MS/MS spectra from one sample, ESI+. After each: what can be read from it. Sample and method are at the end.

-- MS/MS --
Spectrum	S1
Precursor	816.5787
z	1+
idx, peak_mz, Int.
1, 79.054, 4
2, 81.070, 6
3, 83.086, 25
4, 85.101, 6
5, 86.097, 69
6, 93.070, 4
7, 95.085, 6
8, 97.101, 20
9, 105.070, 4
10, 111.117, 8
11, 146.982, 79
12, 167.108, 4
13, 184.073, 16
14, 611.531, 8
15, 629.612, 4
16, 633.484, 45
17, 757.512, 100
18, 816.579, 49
By mass alone: 111.117 C8H15+, 97.101 C7H13+, 95.085 C7H11+, 86.097 C5H12N+, 85.101 C6H13+, 83.086 C6H11+, 81.070 C6H9+. No confident formula. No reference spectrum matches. tR 556 s.

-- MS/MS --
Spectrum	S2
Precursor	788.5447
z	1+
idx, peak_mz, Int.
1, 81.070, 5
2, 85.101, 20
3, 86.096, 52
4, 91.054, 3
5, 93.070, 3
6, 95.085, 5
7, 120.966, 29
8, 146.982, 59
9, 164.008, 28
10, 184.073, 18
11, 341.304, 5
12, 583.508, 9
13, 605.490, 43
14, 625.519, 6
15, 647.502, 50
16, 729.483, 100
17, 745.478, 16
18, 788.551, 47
By mass alone: 86.096 C5H12N+, 85.101 C6H13+, 81.070 C6H9+. No confident formula. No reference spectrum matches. tR 555 s.

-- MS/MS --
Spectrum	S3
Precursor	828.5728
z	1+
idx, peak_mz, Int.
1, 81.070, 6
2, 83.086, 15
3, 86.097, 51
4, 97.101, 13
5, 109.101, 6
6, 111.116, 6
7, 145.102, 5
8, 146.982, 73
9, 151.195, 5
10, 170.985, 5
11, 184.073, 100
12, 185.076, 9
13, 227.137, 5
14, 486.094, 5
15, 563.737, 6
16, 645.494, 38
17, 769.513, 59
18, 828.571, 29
By mass alone: 111.116 C8H15+, 109.101 C8H13+, 97.101 C7H13+, 86.097 C5H12N+, 83.086 C6H11+, 81.070 C6H9+. No confident formula. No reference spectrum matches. tR 527 s.

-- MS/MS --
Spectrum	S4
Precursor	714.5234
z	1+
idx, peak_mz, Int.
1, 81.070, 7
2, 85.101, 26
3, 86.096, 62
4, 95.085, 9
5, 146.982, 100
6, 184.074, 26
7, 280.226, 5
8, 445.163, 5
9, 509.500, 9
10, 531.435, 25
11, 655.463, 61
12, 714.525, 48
By mass alone: 95.085 C7H11+, 86.096 C5H12N+, 85.101 C6H13+, 81.070 C6H9+. No confident formula. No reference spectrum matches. tR 479 s.

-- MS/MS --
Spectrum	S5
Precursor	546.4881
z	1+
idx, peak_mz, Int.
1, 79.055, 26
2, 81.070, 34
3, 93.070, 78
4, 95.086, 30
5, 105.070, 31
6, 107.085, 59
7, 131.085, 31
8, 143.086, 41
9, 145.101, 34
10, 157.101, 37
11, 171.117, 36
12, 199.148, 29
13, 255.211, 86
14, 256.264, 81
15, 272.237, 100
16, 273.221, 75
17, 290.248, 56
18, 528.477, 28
Tentatively CCCCCCCCCCCCCCCC(=O)NC(CO)(CO)CCc1ccc(CCCCCCCC)cc1 or a related isomer (C35H63NO3, [M+H]+). (p = 0.50). tR 504 s.
Peak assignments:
  79.055 = C6H7+
  81.070 = C6H9+
  93.070 = C7H9+
  95.086 = C7H11+
  105.070 = C8H9+
  107.085 = C8H11+
  131.085 = C10H11+
  143.086 = C11H11+
  145.101 = C11H13+
  157.101 = C12H13+
  171.117 = C13H15+
  199.148 = C15H19+
  255.211 = C19H27+
  256.264 = C16H34NO+
  272.237 = C19H30N+
  273.221 = C19H29O+
  290.248 = C19H32NO+
  528.477 = C35H62NO2+
Candidates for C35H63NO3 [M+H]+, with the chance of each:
  CCCCCCCCCCCCCCCC(=O)NC(CO)(CO)CCc1ccc(CCCCCCCC)cc1: 0.30
  something else: 0.70

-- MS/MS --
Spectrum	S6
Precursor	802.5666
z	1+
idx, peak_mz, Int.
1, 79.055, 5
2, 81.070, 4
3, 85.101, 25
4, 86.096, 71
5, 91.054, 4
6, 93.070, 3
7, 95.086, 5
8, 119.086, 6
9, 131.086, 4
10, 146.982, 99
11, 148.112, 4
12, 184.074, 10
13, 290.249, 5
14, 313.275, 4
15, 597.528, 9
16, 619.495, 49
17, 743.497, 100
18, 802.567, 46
Ion formula probably C45H82NNaO7P+. This scan alone may not settle the call. (p = 0.70). tR 480 s.
Peak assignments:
  79.055 = C6H7+
  85.101 = C6H13+
  86.096 = C5H12N+
  95.086 = C7H11+
  119.086 = C9H11+
  131.086 = C10H11+
  146.982 = C2H5NaO4P+
  290.249 = C19H32NO+
  743.497 = C42H73NaO7P+
  802.567 = C45H82NNaO7P+ (precursor)

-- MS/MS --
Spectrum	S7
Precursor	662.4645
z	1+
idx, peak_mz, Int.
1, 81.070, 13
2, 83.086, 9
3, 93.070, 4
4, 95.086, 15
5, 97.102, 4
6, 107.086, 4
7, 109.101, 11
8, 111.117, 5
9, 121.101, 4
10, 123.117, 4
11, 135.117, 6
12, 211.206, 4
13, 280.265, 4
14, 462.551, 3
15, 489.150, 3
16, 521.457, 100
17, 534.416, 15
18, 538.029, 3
By mass alone: 135.117 C10H15+, 109.101 C8H13+, 95.086 C7H11+, 83.086 C6H11+, 81.070 C6H9+. Formula candidates: C38H64NO8+ (87% of fragment height). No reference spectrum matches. tR 587 s.

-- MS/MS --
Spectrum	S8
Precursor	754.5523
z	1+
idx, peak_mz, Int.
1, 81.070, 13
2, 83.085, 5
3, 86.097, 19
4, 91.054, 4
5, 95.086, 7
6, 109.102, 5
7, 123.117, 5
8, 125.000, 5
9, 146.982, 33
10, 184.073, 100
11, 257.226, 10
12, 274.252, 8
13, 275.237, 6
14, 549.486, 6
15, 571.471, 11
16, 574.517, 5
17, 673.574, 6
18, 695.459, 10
By mass alone: 95.086 C7H11+, 86.097 C5H12N+, 81.070 C6H9+. No confident formula. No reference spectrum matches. tR 607 s.

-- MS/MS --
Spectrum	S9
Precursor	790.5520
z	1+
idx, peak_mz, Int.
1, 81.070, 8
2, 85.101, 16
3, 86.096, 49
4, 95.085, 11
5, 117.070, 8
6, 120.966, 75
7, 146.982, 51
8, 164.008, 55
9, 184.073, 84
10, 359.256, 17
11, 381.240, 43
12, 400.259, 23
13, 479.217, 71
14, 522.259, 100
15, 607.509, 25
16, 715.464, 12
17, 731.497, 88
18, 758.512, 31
By mass alone: 117.070 C9H9+, 95.085 C7H11+, 86.096 C5H12N+, 85.101 C6H13+, 81.070 C6H9+. No confident formula. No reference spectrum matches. tR 513 s.

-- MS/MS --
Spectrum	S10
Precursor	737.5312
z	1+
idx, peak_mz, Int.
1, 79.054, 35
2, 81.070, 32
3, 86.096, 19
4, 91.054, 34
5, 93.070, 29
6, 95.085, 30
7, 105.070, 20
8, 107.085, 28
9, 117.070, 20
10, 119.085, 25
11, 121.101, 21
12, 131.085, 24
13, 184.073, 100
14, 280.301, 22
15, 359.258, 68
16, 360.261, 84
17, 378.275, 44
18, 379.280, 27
Ion formula C42H75NO7P+; adduct and structure open. Class: Glycerophospholipids. What was isolated is the M+1 isotope of that ion. (p = 0.91). tR 486 s.

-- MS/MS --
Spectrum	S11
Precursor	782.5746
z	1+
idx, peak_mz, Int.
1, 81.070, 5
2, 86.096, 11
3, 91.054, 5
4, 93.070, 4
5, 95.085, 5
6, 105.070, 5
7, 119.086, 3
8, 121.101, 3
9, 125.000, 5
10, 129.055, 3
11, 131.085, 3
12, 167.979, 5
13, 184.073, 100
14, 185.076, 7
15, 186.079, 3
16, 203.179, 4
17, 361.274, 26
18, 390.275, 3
Tentatively the lipid PC 36:4 (C44H80NO8P, [M+H]+). (p = 0.56). tR 570 s.
Peak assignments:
  81.070 = C6H9+
  86.096 = C5H12N+
  91.054 = C7H7+
  95.085 = C7H11+
  105.070 = C8H9+
  125.000 = C2H6O4P+
  184.073 = C5H15NO4P+
  203.179 = C15H23+
  361.274 = C23H37O3+

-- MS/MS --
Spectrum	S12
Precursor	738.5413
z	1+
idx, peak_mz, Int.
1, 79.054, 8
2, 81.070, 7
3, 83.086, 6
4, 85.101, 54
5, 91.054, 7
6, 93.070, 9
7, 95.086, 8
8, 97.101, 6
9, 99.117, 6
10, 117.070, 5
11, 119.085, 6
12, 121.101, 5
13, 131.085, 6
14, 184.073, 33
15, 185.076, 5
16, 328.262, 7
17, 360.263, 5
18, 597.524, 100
Ion formula probably C42H77NO7P+. Class: Glycerophospholipids. (p = 0.83). tR 538 s.
Peak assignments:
  79.054 = C6H7+
  81.070 = C6H9+
  83.086 = C6H11+
  85.101 = C6H13+
  91.054 = C7H7+
  93.070 = C7H9+
  95.086 = C7H11+
  97.101 = C7H13+
  99.117 = C7H15+
  117.070 = C9H9+
  119.085 = C9H11+
  121.101 = C9H13+
  131.085 = C10H11+
  184.073 = C5H15NO4P+
  328.262 = C22H34NO+
  597.524 = C40H69O3+

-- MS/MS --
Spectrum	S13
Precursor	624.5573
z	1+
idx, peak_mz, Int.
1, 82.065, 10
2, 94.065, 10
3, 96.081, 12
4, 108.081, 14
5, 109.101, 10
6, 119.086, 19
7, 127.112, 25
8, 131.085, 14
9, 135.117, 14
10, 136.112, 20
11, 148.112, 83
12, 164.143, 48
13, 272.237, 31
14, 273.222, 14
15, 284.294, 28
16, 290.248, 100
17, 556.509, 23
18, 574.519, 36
Formula candidates: C38H74NO5+ (100% of fragment height). Assuming C38H74NO5+: main product ions: 574.519 C37H68NO3+, 556.509 C37H66NO2+, 290.248 C19H32NO+, 284.294 C18H38NO+, 273.222 C19H29O+, 272.237 C19H30N+, 164.143 C11H18N+, 135.117 C10H15+, 131.085 C10H11+, 127.112 C8H15O+, 119.086 C9H11+, 109.101 C8H13+. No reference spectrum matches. tR 598 s.

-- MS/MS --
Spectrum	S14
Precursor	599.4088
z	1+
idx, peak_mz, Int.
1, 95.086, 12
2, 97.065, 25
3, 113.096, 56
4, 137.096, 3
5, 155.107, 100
Ion formula probably C40H55O4+. (p = 0.67). tR 487 s.
Peak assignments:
  95.086 = C7H11+
  97.065 = C6H9O+
  113.096 = C7H13O+
  155.107 = C9H15O2+

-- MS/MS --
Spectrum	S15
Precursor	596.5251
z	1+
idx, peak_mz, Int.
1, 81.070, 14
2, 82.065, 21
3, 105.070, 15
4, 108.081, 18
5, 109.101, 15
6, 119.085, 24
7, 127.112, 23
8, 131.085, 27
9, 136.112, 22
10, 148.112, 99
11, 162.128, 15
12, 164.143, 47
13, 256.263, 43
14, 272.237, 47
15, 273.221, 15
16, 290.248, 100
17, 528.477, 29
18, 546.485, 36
C36H70NO5+; most likely C36H69NO5 as [M+H]+. No structure assigned. (p = 0.78). tR 568 s.
Peak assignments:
  81.070 = C6H9+
  82.065 = C5H8N+
  105.070 = C8H9+
  108.081 = C7H10N+
  109.101 = C8H13+
  119.085 = C9H11+
  127.112 = C8H15O+
  131.085 = C10H11+
  136.112 = C9H14N+
  148.112 = C10H14N+
  162.128 = C11H16N+
  164.143 = C11H18N+
  256.263 = C16H34NO+
  272.237 = C19H30N+
  273.221 = C19H29O+
  290.248 = C19H32NO+
  528.477 = C35H62NO2+
  546.485 = C35H64NO3+

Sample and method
Sample origin: Tunicata
Acquired on: 6545 Q-TOF LC/MS
Preparation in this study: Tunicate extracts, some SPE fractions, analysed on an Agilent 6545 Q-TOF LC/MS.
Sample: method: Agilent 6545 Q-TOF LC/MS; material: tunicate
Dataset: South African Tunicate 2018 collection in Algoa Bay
